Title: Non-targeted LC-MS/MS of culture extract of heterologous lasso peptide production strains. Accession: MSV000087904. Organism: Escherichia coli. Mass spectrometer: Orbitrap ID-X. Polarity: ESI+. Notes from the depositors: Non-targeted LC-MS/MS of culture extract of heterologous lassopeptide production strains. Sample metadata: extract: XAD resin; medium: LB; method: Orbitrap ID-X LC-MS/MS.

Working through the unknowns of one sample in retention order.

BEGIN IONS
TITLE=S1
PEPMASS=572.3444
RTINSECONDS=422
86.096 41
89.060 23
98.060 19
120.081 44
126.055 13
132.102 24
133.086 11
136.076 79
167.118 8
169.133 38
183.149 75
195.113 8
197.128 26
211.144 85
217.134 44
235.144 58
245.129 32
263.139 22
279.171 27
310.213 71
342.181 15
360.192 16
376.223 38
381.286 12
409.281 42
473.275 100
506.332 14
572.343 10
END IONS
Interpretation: C30H46N5O6+; most likely C30H45N5O6 as [M+H]+. No structure assigned. Estimated probability 0.74.
Fragment ions: m/z 86.096 C5H12N+; m/z 98.060 C5H8NO+; m/z 120.081 C8H10N+; m/z 126.055 C6H8NO2+; m/z 132.102 C6H14NO2+; m/z 136.076 C8H10NO+; m/z 167.118 C9H15N2O+; m/z 169.133 C9H17N2O+; m/z 183.149 C10H19N2O+; m/z 195.113 C10H15N2O2+; m/z 197.128 C10H17N2O2+; m/z 211.144 C11H19N2O2+; m/z 217.134 C13H17N2O+; m/z 235.144 C13H19N2O2+; m/z 245.129 C14H17N2O2+; m/z 263.139 C14H19N2O3+; m/z 279.171 C15H23N2O3+; m/z 310.213 C16H28N3O3+; m/z 342.181 C19H24N3O3+; m/z 360.192 C19H26N3O4+; m/z 376.223 C20H30N3O4+; m/z 381.286 C20H37N4O3+; m/z 409.281 C21H37N4O4+; m/z 473.275 C25H37N4O5+ loss of C5H9NO; m/z 506.332 C26H44N5O5+ loss of C4H2O; m/z 572.343 C30H46N5O6+ precursor

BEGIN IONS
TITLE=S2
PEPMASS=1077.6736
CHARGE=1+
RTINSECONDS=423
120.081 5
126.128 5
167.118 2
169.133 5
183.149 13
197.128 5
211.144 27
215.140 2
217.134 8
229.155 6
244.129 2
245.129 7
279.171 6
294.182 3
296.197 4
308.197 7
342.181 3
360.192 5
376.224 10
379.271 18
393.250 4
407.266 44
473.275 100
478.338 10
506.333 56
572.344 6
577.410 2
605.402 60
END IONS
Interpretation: By mass alone: 126.128 C8H16N+, 120.081 C8H10N+.

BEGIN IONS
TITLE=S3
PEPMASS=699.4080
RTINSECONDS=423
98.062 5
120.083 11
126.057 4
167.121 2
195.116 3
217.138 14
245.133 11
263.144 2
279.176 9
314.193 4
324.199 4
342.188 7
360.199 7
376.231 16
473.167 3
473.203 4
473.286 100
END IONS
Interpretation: C36H55N6O8+; most likely C36H54N6O8 as [M+H]+. No structure assigned. This scan alone may not settle the call. Estimated probability 0.89.
Fragment ions: m/z 245.133 C19H17+; m/z 314.193 C11H28N3O7+; m/z 342.188 C12H28N3O8+; m/z 473.203 C23H29N4O7+
